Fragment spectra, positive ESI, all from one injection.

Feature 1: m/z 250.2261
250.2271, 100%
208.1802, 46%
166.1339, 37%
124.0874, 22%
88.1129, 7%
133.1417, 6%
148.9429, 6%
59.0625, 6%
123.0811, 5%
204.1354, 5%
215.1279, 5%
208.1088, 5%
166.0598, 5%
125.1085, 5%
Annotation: Neutral losses: C3H6 to 208.1802. Small ions: 166.1339 C9H16N3+, 88.1129 C5H14N+. Formula: undetermined. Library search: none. Eluted at 12.0 min.

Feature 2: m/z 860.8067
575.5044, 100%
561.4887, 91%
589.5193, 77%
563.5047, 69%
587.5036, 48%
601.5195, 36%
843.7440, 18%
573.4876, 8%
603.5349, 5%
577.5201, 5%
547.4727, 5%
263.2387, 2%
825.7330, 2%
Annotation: Best ion formula, uncertain: C55H106NO5+. Eluted at 10.2 min.
Peaks: m/z 547.4727 C35H63O4+ | m/z 561.4887 C36H65O4+ | m/z 563.5047 C36H67O4+ | m/z 575.5044 C37H67O4+ | m/z 577.5201 C37H69O4+ | m/z 589.5193 C38H69O4+ | m/z 603.5349 C39H71O4+

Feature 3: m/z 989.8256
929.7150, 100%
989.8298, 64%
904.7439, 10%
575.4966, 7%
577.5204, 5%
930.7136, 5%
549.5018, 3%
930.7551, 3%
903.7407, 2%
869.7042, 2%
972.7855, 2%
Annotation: Best ion formula, uncertain: C63H109N2O6+. Another ion of the same compound would help confirm this. Much of the strong signal is not assigned to this ion. Eluted at 10.3 min.

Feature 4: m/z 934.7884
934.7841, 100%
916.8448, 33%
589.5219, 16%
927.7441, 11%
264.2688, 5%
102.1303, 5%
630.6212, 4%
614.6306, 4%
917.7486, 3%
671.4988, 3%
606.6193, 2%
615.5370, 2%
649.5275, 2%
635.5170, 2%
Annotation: Composition C60H104NO6+; not identified further. Eluted at 10.2 min.

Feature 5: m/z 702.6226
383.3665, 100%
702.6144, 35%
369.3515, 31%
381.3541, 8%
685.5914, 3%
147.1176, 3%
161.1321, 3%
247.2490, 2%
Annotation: Tentatively SE 28:1/20:5, CCC=CCC=CCC=CCC=CCC=CCCCC(=O)OC1CCC2(C)C(=CCC3C2CCC2(C)C(C(C)CCC(C)C(C)C)CCC32)C1 or a related isomer (C48H76O2, [M+NH4]+). Likely class: Steroids and steroid derivatives. Eluted at 10.5 min.
Possible structures for C48H76O2 [M+NH4]+ (probability): SE 28:1/20:5, CCC=CCC=CCC=CCC=CCC=CCCCC(=O)OC1CCC2(C)C(=CCC3C2CCC2(C)C(C(C)CCC(C)C(C)C)CCC32)C1, p=0.55 | other, p=0.45
Peaks: m/z 369.3515 C27H45+ | m/z 381.3541 C28H45+ | m/z 383.3665 C28H47+ | m/z 702.6144 precursor

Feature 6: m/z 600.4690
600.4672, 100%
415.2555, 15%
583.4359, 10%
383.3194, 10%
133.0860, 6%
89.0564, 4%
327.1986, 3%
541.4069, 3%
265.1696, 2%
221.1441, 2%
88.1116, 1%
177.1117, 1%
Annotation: Best ion formula, uncertain: C30H66NO10+. This spectrum alone may not be enough to confirm it. Eluted at 10.9 min.

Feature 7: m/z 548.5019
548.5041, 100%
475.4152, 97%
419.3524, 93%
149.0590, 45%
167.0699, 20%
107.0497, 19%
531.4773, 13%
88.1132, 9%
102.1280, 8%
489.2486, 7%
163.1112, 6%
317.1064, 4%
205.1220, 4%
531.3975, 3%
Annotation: Likely Irganox 1076, CCCCCCCCCCCCCCCCCCOC(=O)CCc1cc(C(C)(C)C)c(O)c(C(C)(C)C)c1 or a close isomer (C35H62O3, [M+NH4]+). Likely class: Fatty Acyls. Eluted at 12.7 min.
Possible structures for C35H62O3 [M+NH4]+ (probability): Irganox 1076, CCCCCCCCCCCCCCCCCCOC(=O)CCc1cc(C(C)(C)C)c(O)c(C(C)(C)C)c1, p=0.38 | octadecyl 3-(2,3-ditert-butyl-4-hydroxyphenyl)propanoate, CCCCCCCCCCCCCCCCCCOC(=O)CCc1ccc(O)c(C(C)(C)C)c1C(C)(C)C, p=0.03 | other, p=0.59
Peaks: m/z 107.0497 C7H7O+ | m/z 149.0590 C9H9O2+ | m/z 163.1112 C11H15O+ | m/z 167.0699 C9H11O3+ | m/z 419.3524 C27H47O3+ | m/z 475.4152 C31H55O3+ loss of C4H11N | m/z 531.4773 C35H63O3+ loss of NH3 | m/z 548.5041 precursor

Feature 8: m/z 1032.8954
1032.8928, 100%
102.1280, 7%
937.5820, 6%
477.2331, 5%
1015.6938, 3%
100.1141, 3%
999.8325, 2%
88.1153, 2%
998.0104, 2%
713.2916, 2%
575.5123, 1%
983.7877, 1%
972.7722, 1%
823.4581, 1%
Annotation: Best ion formula, uncertain: C67H118NO6+. Eluted at 10.3 min.

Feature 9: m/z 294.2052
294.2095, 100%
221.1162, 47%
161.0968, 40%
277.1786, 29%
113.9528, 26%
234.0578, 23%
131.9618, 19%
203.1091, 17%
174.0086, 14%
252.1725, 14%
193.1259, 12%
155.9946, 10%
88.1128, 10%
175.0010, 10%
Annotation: Neutral losses: NH3 to 277.1786. Small ions: 88.1128 C5H14N+. Formula: undetermined. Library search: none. Eluted at 11.4 min.

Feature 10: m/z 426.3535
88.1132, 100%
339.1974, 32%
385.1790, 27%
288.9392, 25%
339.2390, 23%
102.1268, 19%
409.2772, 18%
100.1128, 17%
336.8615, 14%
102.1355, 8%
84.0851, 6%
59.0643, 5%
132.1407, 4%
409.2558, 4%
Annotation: Small ions: 100.1128 C6H14N+, 88.1132 C5H14N+. Formula: undetermined. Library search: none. Eluted at 12.9 min.

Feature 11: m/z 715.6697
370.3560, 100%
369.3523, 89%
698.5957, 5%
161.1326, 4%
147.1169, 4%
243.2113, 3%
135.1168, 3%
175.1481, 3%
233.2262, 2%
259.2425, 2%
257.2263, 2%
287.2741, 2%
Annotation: Tentative formulas, best first: C46H87N2O3+ (score 0.10, explains 95%). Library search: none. Eluted at 10.5 min.

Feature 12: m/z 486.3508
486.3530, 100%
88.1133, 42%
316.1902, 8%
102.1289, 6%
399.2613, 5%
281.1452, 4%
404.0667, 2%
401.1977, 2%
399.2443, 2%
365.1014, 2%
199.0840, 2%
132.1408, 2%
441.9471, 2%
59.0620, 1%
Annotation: Small ions: 102.1289 C6H16N+, 88.1133 C5H14N+. Formula: undetermined. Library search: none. Eluted at 11.6 min.

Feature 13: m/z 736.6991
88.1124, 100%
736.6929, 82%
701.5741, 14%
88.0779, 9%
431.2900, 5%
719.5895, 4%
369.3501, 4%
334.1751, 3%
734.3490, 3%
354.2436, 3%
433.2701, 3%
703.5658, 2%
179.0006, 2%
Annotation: Small ions: 88.1124 C5H14N+. Tentative formulas, best first: C50H90NO2+ (score 0.49, explains 37%). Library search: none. Eluted at 10.7 min.

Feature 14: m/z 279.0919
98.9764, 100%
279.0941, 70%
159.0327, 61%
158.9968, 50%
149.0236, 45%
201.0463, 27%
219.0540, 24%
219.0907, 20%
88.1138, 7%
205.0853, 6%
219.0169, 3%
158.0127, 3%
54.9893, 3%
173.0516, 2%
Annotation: Likely metal adduct ion. Eluted at 13.5 min.

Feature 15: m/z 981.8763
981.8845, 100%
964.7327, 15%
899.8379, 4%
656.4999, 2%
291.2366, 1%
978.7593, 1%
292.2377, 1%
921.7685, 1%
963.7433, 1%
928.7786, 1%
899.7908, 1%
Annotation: Best ion formula, uncertain: C62H118NaO6+. Another ion of the same compound would help confirm this. Eluted at 11.7 min.

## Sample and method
Sample origin: Mus musculus
Sample metadata: enos background: +/+; material: plasma; health: control; genotype: db/m
Project: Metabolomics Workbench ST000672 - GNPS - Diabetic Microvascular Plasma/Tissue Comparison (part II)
